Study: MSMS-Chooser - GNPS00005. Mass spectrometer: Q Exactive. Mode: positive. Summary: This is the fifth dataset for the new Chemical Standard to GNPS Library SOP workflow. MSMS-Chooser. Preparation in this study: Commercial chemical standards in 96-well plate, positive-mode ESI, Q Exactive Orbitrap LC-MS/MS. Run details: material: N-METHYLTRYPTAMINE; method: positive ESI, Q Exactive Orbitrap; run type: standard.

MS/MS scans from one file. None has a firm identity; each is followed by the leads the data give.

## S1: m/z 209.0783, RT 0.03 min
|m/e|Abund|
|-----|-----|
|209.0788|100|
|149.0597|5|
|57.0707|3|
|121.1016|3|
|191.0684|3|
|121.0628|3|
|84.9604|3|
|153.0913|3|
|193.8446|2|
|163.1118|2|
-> Tentative composition C9H14NaO4+.
Peaks:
- 57.0707: C4H9+
- 121.0628: C6H10NaO+ loss of C3H4O3
- 149.0597: C9H9O2+ loss of H5NaO2
- 191.0684: C9H12NaO3+ loss of H2O
- 209.0788: precursor

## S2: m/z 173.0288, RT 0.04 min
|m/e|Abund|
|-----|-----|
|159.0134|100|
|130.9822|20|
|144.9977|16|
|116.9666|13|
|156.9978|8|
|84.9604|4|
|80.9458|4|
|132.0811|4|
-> Likely magnesium adduct ion: MgC4H6N4ONa+.

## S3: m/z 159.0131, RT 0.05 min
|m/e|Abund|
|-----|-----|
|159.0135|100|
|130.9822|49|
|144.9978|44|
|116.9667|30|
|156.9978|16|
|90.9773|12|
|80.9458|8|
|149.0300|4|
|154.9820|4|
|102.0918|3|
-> Likely inorganic or metal-containing ion.

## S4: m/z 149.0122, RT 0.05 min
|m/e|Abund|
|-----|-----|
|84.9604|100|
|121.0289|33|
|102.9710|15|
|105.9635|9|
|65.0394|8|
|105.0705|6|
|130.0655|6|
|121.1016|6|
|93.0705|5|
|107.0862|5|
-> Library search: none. Formula: undetermined. Mass differences fit C2H6O to 102.9710.

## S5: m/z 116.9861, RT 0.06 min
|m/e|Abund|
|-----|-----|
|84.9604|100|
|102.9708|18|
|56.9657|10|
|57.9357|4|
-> Likely inorganic or metal-containing ion.

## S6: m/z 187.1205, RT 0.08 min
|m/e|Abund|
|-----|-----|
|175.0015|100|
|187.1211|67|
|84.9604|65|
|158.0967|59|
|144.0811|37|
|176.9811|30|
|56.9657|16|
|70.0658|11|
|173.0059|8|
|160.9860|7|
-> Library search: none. Formula: undetermined. Fragments with one fitting formula: 70.0658 C4H8N+.

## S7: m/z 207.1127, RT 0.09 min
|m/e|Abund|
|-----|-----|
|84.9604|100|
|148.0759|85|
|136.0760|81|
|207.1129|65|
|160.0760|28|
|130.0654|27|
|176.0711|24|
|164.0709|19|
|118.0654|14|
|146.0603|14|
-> Likely formula C11H14N2O2 ([M+H]+, ion C11H15N2O2+).
Peaks:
- 118.0654: C8H8N+ loss of C3H7NO2
- 130.0654: C9H8N+ loss of C2H7NO2
- 136.0760: C8H10NO+ loss of C3H5NO
- 146.0603: C9H8NO+ loss of C2H7NO
- 148.0759: C9H10NO+ loss of C2H5NO
- 160.0760: C10H10NO+ loss of CH5NO
- 164.0709: C9H10NO2+ loss of C2H5N
- 176.0711: C10H10NO2+ loss of CH5N
- 207.1129: precursor

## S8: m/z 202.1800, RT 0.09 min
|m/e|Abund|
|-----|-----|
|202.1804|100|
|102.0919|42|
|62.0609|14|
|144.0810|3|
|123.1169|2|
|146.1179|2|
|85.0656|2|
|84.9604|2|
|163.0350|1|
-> Likely 4-Hydroxy-1-(2-hydroxyethyl)-2,2,6,6-tetramethylpiperidine, CC1(C)CC(O)CC(C)(C)N1CCO (C11H23NO2, [M+H]+).
Ranked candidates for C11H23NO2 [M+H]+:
- 4-Hydroxy-1-(2-hydroxyethyl)-2,2,6,6-tetramethylpiperidine, CC1(C)CC(O)CC(C)(C)N1CCO, p=78%
- 1-(2-hydroxyethyl)-2,2,5,6-tetramethylpiperidin-4-ol, CC1C(O)CC(C)(C)N(CCO)C1C, p=4%
- 1-(2-hydroxyethyl)-2,2,5,5-tetramethylpiperidin-4-ol, CC1(C)CN(CCO)C(C)(C)CC1O, p=4%
- something else, p=14%
Peaks:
- 62.0609: C2H8NO+
- 85.0656: C5H9O+
- 102.0919: C5H12NO+
- 123.1169: C9H15+ loss of C2H9NO2
- 146.1179: C7H16NO2+ loss of C4H8
- 202.1804: precursor

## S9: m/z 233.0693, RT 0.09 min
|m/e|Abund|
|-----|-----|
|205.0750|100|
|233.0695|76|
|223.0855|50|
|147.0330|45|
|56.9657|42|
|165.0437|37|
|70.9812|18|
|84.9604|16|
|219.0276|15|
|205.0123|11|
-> Likely calcium adduct ion: CaC8H17O5+.

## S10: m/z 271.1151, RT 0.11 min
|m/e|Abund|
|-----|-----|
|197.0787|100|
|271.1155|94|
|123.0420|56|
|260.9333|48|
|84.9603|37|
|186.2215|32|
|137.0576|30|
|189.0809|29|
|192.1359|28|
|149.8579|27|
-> Tentative composition C11H20NaO6+. The call may need more than this one scan.
Peaks:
- 123.0420: C5H8NaO2+
- 137.0576: C6H10NaO2+
- 197.0787: C8H14NaO4+ loss of C3H6O2
- 271.1155: precursor

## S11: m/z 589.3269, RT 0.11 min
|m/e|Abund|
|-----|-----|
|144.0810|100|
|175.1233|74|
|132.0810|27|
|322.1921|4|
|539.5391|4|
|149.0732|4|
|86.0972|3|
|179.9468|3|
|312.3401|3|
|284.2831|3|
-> Tentative composition C35H45N2O6+.
Ranked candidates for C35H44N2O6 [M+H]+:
- CC12CCC(=O)C=C1CCC1C2CCC2(C)C1CCC2(O)C(=O)COC(=O)CCC(=O)NCCc1c[nH]c2ccccc12, p=17%
- something else, p=83%
Peaks:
- 132.0810: C9H10N+
- 144.0810: C10H10N+
- 175.1233: C11H15N2+

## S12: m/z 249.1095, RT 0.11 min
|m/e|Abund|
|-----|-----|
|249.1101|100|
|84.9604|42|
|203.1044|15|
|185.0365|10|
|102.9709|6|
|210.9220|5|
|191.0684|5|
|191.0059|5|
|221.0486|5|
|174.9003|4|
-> Composition C12H18NaO4+; not identified further. Another ion of the same compound would help confirm this.

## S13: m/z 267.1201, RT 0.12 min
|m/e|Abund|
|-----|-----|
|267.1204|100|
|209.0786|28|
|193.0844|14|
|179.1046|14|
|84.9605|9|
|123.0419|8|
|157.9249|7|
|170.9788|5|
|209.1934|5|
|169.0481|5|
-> Likely formula C12H20O5 ([M+Na]+, ion C12H20NaO5+).
Peaks:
- 123.0419: C5H8NaO2+
- 169.0481: C6H10NaO4+ loss of C6H10O
- 179.1046: C9H16NaO2+ loss of C3H4O3
- 193.0844: C9H14NaO3+ loss of C3H6O2
- 209.0786: C9H14NaO4+ loss of C3H6O
- 267.1204: precursor

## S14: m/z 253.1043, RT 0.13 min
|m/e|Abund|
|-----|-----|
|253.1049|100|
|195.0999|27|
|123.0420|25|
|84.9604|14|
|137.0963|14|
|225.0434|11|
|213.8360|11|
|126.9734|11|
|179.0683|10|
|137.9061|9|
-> Tentative composition C11H18NaO5+. The call may need more than this one scan.
Peaks:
- 123.0420: C5H8NaO2+
- 137.0963: C9H13O+
- 179.0683: C8H12NaO3+ loss of C3H6O2
- 195.0999: C9H16NaO3+ loss of C2H2O2
- 253.1049: precursor

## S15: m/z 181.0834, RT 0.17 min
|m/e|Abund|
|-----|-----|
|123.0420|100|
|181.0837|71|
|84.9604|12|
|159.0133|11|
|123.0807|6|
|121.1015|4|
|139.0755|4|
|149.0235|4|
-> Tentative composition C8H14NaO3+.
Ranked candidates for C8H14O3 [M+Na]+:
- 1-hydroxypropyl 2-methylbut-2-enoate, CC=C(C)C(=O)OC(O)CC, p=27%
- 4-hydroxy-4-methylheptane-2,6-dione, CC(=O)CC(C)(O)CC(C)=O, p=9%
- 1-hydroxypropyl 3-methylbut-2-enoate, CCC(O)OC(=O)C=C(C)C, p=7%
- 6-hydroxy-6-methylheptane-2,4-dione, CC(=O)CC(=O)CC(C)(C)O, p=6%
- something else, p=51%
Peaks:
- 123.0420: C5H8NaO2+ loss of C3H6O
- 123.0807: C8H11O+ loss of H3NaO2
- 181.0837: precursor

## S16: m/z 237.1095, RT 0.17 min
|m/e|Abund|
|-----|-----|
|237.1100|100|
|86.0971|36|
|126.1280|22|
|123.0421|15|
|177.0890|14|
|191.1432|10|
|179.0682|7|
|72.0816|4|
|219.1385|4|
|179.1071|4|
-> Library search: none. Formula: undetermined. Mass differences fit C2H4O2 to 177.0890.

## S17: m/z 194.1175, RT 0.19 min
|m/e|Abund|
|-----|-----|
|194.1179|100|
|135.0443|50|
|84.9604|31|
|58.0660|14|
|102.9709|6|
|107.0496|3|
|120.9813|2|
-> [M]+ of C11H16NO2; best candidate, uncertain: (4-carboxyphenyl)methyl-trimethylazanium, C[N+](C)(C)Cc1ccc(C(=O)O)cc1.
Ranked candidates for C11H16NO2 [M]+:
- (4-carboxyphenyl)methyl-trimethylazanium, C[N+](C)(C)Cc1ccc(C(=O)O)cc1, p=53%
- (3-carboxyphenyl)methyl-trimethylazanium, C[N+](C)(C)Cc1cccc(C(=O)O)c1, p=5%
- something else, p=42%
Peaks:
- 58.0660: C3H8N+
- 107.0496: C7H7O+ loss of C4H9NO
- 135.0443: C8H7O2+ loss of C3H9N
- 194.1179: precursor

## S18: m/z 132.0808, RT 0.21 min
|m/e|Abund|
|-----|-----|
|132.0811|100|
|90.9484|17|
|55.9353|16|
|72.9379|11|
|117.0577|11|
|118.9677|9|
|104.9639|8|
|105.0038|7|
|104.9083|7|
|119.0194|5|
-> Tentative composition C9H10N+.

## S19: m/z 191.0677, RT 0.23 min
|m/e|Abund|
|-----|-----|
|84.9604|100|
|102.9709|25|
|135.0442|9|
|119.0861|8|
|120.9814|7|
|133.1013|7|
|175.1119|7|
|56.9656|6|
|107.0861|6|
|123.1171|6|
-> Composition C9H12NaO3+; not identified further. Another ion of the same compound would help confirm this. Much of the strong signal is not assigned to this ion.

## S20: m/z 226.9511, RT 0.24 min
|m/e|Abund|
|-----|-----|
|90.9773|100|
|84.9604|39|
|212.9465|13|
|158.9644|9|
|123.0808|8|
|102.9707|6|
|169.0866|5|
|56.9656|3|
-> Likely inorganic or metal-containing ion.

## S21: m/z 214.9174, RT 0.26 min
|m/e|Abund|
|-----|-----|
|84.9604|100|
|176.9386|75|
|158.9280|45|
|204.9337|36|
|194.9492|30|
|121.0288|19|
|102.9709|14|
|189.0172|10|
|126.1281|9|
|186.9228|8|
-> Likely inorganic or metal-containing ion.

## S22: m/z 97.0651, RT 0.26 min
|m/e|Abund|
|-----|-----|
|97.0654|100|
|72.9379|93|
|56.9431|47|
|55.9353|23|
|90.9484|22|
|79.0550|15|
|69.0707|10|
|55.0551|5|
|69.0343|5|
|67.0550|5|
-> Tentative composition C6H9O+. The call may need more than this one scan. Much of the strong signal is not assigned to this ion.
